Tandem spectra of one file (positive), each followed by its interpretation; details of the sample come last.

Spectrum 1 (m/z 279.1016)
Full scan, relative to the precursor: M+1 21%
ms2 = {57.070: 6, 67.054: 1, 80.948: 1, 84.960: 2, 89.039: 1, 91.054: 1, 95.086: 1, 105.034: (5, "C7H5O+ loss of C11H10O2"), 117.034: 1, 121.029: 3, 145.029: 3, 149.024: (100, "C8H5O3+ loss of C10H10"), 152.062: 7, 153.070: 1, 163.028: 1, 165.070: (8, "C13H9+ loss of C5H6O3"), 166.078: 3, 167.034: 3, 167.086: (53, "C13H11+ loss of C5H4O3"), 176.063: 2, 177.070: (15, "C14H9+ loss of C4H6O3"), 178.078: (21, "C14H10+•"), 179.086: (8, "C14H11+ loss of C4H4O3"), 181.065: 2, 194.073: 5, 195.081: (36, "C14H11O+ loss of C4H4O2"), 201.047: 1, 205.065: (7, "C15H9O+ loss of C3H6O2"), 205.076: 5, 205.086: 1, 219.057: 9, 223.076: (66, "C15H11O2+ loss of C3H4O"), 233.060: (13, "C16H9O2+ loss of C2H6O"), 251.070: (63, "C16H11O3+ loss of C2H4"), 251.107: 2, 269.081: 1}
[M+H]+ of C18H14O3; a weak lead is 2-ethoxy-3-phenylnaphthalene-1,4-dione, CCOC1=C(c2ccccc2)C(=O)c2ccccc2C1=O or something close to it. It comes off at 12.0 min. Collision energy 40.
Ranked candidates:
  2-ethoxy-3-phenylnaphthalene-1,4-dione, CCOC1=C(c2ccccc2)C(=O)c2ccccc2C1=O as [M+H]+ (49%)
  2-ethoxy-6-phenylnaphthalene-1,4-dione, CCOC1=CC(=O)c2cc(-c3ccccc3)ccc2C1=O as [M+H]+ (7%)
  ethyl 2-[3-(2-hydroxyphenyl)prop-2-enoyl]benzoate, CCOC(=O)c1ccccc1C(=O)C=Cc1ccccc1O as [M+H-H2O]+ (4%)
  CCOC1=C(c2ccccc2)C(=O)C(=O)c2ccccc21 as [M+H]+ (in silico) (3%)
  none of these (37%)

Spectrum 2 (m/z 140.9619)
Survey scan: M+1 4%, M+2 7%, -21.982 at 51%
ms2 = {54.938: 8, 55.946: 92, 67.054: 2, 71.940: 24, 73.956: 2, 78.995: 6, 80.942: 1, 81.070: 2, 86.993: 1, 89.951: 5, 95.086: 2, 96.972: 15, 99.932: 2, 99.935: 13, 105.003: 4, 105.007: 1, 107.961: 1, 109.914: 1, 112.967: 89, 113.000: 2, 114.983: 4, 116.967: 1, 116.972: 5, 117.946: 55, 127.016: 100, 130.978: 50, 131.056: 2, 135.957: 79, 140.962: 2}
Reads as inorganic or metal-containing ion. It comes off at 12.1 min. Collision energy 40.

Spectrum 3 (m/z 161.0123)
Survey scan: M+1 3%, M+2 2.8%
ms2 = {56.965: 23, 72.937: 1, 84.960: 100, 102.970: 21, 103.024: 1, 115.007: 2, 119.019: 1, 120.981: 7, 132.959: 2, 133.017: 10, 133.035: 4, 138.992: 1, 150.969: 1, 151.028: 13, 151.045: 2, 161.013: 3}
Probably not a sample metabolite as such: calcium adduct ion, CaC4H9O4+. It comes off at 12.1 min. Collision energy 40.

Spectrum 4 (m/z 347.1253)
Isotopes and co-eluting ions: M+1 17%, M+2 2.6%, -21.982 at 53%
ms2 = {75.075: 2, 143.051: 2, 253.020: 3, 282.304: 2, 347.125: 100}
Tentative composition C20H20NaO4+. It comes off at 12.1 min. Collision energy 40.

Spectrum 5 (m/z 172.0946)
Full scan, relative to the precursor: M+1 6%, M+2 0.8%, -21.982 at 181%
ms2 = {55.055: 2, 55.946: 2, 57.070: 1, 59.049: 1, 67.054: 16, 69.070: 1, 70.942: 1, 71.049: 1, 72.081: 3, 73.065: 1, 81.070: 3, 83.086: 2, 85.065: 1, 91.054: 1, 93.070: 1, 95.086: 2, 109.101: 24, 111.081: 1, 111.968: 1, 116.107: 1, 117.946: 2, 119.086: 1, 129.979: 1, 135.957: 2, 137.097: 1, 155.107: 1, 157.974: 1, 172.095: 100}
No confident formula. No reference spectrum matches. It comes off at 12.1 min. Collision energy 40.

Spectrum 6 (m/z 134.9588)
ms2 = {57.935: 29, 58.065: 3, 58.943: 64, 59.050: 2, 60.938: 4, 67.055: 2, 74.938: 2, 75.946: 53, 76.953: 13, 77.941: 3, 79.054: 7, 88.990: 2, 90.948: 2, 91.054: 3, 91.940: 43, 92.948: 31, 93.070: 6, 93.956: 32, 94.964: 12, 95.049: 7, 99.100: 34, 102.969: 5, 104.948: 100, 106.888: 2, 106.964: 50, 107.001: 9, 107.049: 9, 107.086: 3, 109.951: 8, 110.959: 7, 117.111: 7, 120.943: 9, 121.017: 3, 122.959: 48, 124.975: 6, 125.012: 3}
Reads as inorganic or metal-containing ion. The spectrum may be mixed. It comes off at 12.1 min. Collision energy 40.

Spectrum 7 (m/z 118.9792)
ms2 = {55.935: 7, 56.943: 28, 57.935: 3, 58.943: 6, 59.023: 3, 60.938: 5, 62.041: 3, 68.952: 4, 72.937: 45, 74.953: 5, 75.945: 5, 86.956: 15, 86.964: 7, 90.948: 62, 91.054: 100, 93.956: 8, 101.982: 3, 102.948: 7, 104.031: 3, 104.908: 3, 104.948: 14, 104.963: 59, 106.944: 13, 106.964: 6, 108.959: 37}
Reads as inorganic or metal-containing ion. The spectrum may be mixed. It comes off at 12.1 min. Collision energy 40.

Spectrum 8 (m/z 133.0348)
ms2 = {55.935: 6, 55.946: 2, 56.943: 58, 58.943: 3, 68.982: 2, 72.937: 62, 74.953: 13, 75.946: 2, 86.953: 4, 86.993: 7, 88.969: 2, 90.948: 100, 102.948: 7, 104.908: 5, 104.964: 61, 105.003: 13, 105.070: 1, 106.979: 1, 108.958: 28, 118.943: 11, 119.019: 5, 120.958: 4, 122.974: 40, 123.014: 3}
Reads as inorganic or metal-containing ion. The spectrum may be mixed. It comes off at 12.1 min. Collision energy 40.

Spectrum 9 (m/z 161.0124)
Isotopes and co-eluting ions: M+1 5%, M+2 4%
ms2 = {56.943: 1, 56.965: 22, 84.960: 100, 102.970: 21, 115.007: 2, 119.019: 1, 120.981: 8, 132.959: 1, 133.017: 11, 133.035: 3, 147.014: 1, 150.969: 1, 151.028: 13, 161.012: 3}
Probably not a sample metabolite as such: calcium adduct ion, CaC4H9O4+. It comes off at 12.0 min. Collision energy 40.

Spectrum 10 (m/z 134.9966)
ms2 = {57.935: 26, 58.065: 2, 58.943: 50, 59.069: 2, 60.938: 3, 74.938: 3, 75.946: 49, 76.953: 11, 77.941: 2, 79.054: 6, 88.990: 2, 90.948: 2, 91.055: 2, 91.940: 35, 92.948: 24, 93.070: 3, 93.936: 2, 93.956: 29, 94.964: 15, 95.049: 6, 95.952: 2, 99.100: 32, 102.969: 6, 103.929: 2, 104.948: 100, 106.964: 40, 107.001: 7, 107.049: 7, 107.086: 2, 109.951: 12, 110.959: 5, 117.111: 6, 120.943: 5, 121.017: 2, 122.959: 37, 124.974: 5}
Reads as inorganic or metal-containing ion. The spectrum may be mixed. It comes off at 12.1 min. Collision energy 40.

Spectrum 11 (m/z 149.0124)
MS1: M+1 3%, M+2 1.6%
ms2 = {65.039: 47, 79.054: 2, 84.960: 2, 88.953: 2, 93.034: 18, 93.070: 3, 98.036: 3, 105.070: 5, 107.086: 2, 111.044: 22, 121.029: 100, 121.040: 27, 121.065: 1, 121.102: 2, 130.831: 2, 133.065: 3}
No confident formula. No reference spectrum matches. It comes off at 12.1 min. Collision energy 40.

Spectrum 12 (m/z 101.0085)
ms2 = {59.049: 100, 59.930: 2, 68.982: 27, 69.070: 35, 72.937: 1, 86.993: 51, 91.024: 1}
Probably not a sample metabolite as such: magnesium adduct ion, MgC2H5O3+. This scan alone may not settle the call. The spectrum may be mixed. It comes off at 12.1 min. Collision energy 40.

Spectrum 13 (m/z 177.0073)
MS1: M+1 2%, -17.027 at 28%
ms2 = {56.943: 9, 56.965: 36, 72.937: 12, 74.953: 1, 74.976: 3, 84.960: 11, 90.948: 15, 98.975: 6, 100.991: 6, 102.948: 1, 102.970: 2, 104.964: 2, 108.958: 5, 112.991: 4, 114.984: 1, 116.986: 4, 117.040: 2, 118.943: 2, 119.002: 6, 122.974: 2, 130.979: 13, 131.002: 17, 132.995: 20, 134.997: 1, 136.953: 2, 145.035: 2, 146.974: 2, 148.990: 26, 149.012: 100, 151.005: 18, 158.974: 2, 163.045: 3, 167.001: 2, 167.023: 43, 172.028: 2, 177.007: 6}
Probably not a sample metabolite as such: calcium adduct ion, CaC5H8NO2Na+. It comes off at 12.1 min. Collision energy 40.

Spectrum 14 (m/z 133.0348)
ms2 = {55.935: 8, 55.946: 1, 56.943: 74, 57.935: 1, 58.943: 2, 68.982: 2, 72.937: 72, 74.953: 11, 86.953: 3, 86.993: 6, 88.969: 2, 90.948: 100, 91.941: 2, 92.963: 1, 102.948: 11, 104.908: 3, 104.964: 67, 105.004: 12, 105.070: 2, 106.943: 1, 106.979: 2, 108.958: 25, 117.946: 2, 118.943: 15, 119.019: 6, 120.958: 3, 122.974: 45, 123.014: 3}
Reads as inorganic or metal-containing ion. The spectrum may be mixed. It comes off at 12.1 min. Collision energy 40.

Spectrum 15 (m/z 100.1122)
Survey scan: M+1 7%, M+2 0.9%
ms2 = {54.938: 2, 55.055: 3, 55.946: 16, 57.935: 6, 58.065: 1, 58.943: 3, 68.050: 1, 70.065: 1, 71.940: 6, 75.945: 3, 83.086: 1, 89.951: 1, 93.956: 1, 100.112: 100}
The ion is C6H14N+. It comes off at 12.1 min. Collision energy 40.

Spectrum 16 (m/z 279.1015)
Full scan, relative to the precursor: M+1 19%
ms2 = {57.070: 6, 80.948: 1, 84.960: 2, 89.039: 1, 105.034: (5, "C7H5O+ loss of C11H10O2"), 121.028: 4, 145.029: 2, 149.024: (100, "C8H5O3+ loss of C10H10"), 152.062: 7, 153.070: 2, 163.028: 1, 165.070: (10, "C13H9+ loss of C5H6O3"), 166.078: 4, 167.034: 2, 167.086: (61, "C13H11+ loss of C5H4O3"), 176.063: 2, 177.070: (15, "C14H9+ loss of C4H6O3"), 178.078: (20, "C14H10+•"), 179.086: (9, "C14H11+ loss of C4H4O3"), 181.065: 2, 194.073: 6, 195.081: (41, "C14H11O+ loss of C4H4O2"), 205.065: (7, "C15H9O+ loss of C3H6O2"), 205.076: 6, 205.086: 1, 219.057: 9, 223.076: (61, "C15H11O2+ loss of C3H4O"), 233.060: (11, "C16H9O2+ loss of C2H6O"), 251.070: (53, "C16H11O3+ loss of C2H4"), 251.107: 2}
[M+H]+ of C18H14O3; a weak lead is 2-ethoxy-3-phenylnaphthalene-1,4-dione, CCOC1=C(c2ccccc2)C(=O)c2ccccc2C1=O or something close to it. It comes off at 12.1 min. Collision energy 40.
Ranked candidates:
  2-ethoxy-3-phenylnaphthalene-1,4-dione, CCOC1=C(c2ccccc2)C(=O)c2ccccc2C1=O as [M+H]+ (49%)
  2-ethoxy-6-phenylnaphthalene-1,4-dione, CCOC1=CC(=O)c2cc(-c3ccccc3)ccc2C1=O as [M+H]+ (7%)
  ethyl 2-[3-(2-hydroxyphenyl)prop-2-enoyl]benzoate, CCOC(=O)c1ccccc1C(=O)C=Cc1ccccc1O as [M+H-H2O]+ (4%)
  CCOC1=C(c2ccccc2)C(=O)C(=O)c2ccccc21 as [M+H]+ (in silico) (3%)
  none of these (37%)

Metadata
Species: Mus musculus
Mass spectrometer: Thermo Q Exactive HF hybrid Orbitrap
Material: brown adipose tissue
Time: 2 days
Genotype: wild type
Treatment: room temperature control 23 C
Method: positive mode, BEH C18
Data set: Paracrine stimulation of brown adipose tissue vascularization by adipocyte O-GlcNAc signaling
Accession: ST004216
